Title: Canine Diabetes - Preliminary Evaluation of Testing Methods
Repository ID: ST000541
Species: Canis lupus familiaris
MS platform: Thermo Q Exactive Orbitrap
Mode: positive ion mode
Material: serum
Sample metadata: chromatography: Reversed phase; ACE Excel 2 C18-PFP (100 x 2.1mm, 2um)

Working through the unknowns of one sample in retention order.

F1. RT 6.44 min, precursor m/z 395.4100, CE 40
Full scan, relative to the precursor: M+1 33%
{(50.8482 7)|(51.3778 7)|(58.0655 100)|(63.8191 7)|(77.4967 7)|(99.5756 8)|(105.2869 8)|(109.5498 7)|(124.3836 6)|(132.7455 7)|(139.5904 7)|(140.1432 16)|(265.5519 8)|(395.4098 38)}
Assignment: Likely HALS: 61260-55-7, CC1(C)CC(NCCCCCCNC2CC(C)(C)NC(C)(C)C2)CC(C)(C)N1 or a close isomer (C24H50N4, [M+H]+). Confidence 0.72.
Possible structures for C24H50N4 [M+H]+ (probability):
- HALS: 61260-55-7, CC1(C)CC(NCCCCCCNC2CC(C)(C)NC(C)(C)C2)CC(C)(C)N1, p=0.44
- CC(CCCCNC1CC(C)(C)NC(C)(C)C1)NC1CC(C)(C)NC(C)(C)C1, p=0.05
- CC1(C)CC(NCCCCCCNC2C(C)(C)CNCC2(C)C)CC(C)(C)N1, p=0.04
- CC(CCCNC1CC(C)(C)NC(C)(C)C1)CNC1CC(C)(C)NC(C)(C)C1, p=0.03
- something else, p=0.44

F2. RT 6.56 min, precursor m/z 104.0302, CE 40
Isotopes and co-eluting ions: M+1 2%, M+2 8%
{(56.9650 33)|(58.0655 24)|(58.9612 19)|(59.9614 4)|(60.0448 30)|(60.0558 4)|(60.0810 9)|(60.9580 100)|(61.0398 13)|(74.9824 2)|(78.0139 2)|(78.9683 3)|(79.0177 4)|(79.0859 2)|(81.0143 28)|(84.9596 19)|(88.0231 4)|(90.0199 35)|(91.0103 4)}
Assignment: No confident formula. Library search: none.

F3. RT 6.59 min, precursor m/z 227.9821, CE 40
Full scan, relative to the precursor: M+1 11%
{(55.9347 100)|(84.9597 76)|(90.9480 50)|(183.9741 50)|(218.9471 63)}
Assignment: Likely inorganic or metal-containing ion. Confidence 0.65.

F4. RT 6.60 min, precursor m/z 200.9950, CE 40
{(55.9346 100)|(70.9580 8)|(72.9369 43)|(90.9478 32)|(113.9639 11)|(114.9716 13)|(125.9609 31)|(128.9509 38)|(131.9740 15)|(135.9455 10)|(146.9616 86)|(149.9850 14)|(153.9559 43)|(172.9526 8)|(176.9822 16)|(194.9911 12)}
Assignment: Likely inorganic or metal-containing ion. Confidence 0.80. The spectrum may be mixed.

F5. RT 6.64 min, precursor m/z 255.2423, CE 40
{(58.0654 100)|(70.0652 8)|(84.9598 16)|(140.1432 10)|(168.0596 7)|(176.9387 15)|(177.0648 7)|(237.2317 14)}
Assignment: Ion formula probably C15H31N2O+. This ion alone may not settle the call. Confidence 0.81. The spectrum may be mixed.

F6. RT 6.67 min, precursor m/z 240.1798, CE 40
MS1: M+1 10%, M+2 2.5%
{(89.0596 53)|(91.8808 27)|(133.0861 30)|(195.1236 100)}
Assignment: Ion formula C10H26NO5+; adduct and structure open. This scan alone may not settle the call.

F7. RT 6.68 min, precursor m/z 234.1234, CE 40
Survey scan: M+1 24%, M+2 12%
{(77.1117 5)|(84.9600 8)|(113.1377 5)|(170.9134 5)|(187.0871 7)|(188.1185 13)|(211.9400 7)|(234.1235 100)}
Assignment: Losses from the precursor: CH2O2 to 188.1185. Ion formula probably C12H16N3O2+.

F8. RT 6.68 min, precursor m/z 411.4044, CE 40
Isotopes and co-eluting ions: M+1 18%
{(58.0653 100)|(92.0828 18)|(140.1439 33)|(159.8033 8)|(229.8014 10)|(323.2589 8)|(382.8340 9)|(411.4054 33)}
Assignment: Candidate ion formulas, none certain: C24H51N4O+ (31% of fragment height). If right, neutral C24H50N4O, [M+H]+. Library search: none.
